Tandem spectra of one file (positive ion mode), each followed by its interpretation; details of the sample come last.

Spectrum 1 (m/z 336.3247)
95.0855 32 C7H11+
97.1011 21 C7H13+
109.1011 31 C8H13+
111.1168 14 C8H15+
114.0912 14 C6H12NO+
121.1010 18 C9H13+
123.1166 22 C9H15+
128.1068 13 C7H14NO+
135.1167 19 C10H15+
137.1322 13 C10H17+
142.1224 10 C8H16NO+
149.1323 15 C11H17+
161.1322 10 C12H17+
163.1479 10 C12H19+
175.1479 11 C13H19+
301.2885 58 C22H37+ (H2O + NH3 lost)
319.2991 97 C22H39O+ (NH3 lost)
336.3255 100 precursor
A weak lead: FA 22:2 amide, C22H41NO, [M+H]+. Confidence 0.55. tR 1844 s.

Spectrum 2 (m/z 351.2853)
95.0854 4 C7H11+
97.1008 2 C7H13+
99.9847 1
109.1011 5 C8H13+
111.1165 2 C8H15+
123.1163 3 C9H15+
137.1328 2 C10H17+
144.0939 1
151.1476 2 C11H19+
163.1482 2 C12H19+
165.1238 1 C9H18NaO+
232.8586 1
277.2785 1
281.9622 1
315.3038 1
316.3078 5
334.3170 4
351.2862 100 precursor
Tentative composition C20H40NaO3+. Confidence 0.54. tR 1868 s.
Candidates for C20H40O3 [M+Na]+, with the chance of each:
Glycol stearate, CCCCCCCCCCCCCCCCCC(=O)OCCO (35%)
something else (65%)

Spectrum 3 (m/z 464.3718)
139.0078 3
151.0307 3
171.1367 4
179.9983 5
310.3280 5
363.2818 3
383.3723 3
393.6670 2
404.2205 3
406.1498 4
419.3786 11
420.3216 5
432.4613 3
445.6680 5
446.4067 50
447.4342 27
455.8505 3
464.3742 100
Tentative composition C28H50NO4+. A better scan would help confirm this. tR 1890 s.

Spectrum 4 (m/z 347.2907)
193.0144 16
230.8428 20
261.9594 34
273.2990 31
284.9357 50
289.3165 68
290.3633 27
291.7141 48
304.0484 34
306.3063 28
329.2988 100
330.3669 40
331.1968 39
Tentative composition C21H40NaO2+. Another ion of the same compound would help confirm this. tR 1902 s.

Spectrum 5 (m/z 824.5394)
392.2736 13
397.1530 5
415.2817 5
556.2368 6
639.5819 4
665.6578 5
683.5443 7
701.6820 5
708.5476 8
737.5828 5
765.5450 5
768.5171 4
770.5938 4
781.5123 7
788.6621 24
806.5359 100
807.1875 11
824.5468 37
Ion formula C45H79NO10P+; adduct and structure open. A better scan would help confirm this. tR 1924 s.

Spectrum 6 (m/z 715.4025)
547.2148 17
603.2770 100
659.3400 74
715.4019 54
Ranked ion formulas (unconfirmed): C40H59O11+ (100% of fragment height). Top candidate: [M+H]+ of C40H58O11. If C40H59O11+: fragments: 659.3400 C36H51O11+, 603.2770 C32H43O11+, 547.2148 C28H35O11+. Neutral losses: C4H8 to 659.3400. tR 1944 s.

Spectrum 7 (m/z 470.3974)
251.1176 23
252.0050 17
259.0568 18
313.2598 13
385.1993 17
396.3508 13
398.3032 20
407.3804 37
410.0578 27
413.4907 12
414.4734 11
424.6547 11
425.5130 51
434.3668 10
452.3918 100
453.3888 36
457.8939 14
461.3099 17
Tentative composition C31H52NO2+. Some main peaks are unassigned, so the spectrum may be mixed. tR 1977 s.

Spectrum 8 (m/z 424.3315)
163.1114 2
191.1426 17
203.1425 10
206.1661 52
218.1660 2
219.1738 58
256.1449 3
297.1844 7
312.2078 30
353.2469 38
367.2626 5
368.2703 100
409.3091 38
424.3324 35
Ranked ion formulas (unconfirmed): C25H47NO2P+ (100% of fragment height); C27H42N3O+ (100% of fragment height). Neutral losses: C4H8 to 368.2703. tR 1980 s.

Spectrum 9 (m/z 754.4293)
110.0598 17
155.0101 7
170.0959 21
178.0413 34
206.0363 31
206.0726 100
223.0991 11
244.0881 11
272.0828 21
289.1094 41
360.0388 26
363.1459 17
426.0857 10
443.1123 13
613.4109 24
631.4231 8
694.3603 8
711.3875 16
Neutral losses: C2H8NO4P to 613.4109. Fragments with one fitting formula: 170.0959 C12H12N+. tR 2019 s.

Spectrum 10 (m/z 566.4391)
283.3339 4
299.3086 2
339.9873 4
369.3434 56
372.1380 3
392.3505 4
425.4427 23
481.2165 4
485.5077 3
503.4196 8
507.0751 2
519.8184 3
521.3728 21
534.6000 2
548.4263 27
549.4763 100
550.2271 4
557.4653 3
Tentative composition C33H60NO6+. tR 2035 s.

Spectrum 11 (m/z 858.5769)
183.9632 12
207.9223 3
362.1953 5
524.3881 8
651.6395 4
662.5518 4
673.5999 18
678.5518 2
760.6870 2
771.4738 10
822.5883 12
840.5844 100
Tentative composition C46H85NO11P+. A better scan would help confirm this. Some main peaks are unassigned, so the spectrum may be mixed. tR 2061 s.

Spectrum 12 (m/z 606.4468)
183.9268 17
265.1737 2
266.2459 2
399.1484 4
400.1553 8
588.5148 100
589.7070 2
Ion formula C32H65NO7P+; adduct and structure open. A better scan would help confirm this. Some main peaks are unassigned, so the spectrum may be mixed. tR 2069 s.

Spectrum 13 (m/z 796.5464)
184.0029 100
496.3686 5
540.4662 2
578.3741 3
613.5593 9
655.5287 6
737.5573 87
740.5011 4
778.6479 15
Tentative composition C42H80NNaO9P+. Another ion of the same compound would help confirm this. tR 2081 s.

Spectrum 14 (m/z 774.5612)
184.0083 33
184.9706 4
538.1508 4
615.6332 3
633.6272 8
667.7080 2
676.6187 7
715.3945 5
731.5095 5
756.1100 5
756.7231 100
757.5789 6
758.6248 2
Tentative composition C42H81NO9P+. Some main peaks are unassigned, so the spectrum may be mixed. tR 2082 s.

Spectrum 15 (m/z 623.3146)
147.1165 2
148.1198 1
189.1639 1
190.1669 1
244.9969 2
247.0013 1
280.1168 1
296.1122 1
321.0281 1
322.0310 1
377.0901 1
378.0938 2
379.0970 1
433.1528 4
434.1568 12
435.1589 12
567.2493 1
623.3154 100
Tentative composition C33H51O7P2+. What was isolated is the M+2 isotope of that ion. tR 2090 s.

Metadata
Organism or sample type: Mus musculus
Acquired on: LTQ Orbitrap Velos
Time: 6 days
Method: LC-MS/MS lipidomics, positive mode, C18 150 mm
Treatment: wild-type West Nile virus
Strain: C57BL/6J
Extract: MPLEx chloroform/methanol, lipid phase
Material: brain cortex
Dataset: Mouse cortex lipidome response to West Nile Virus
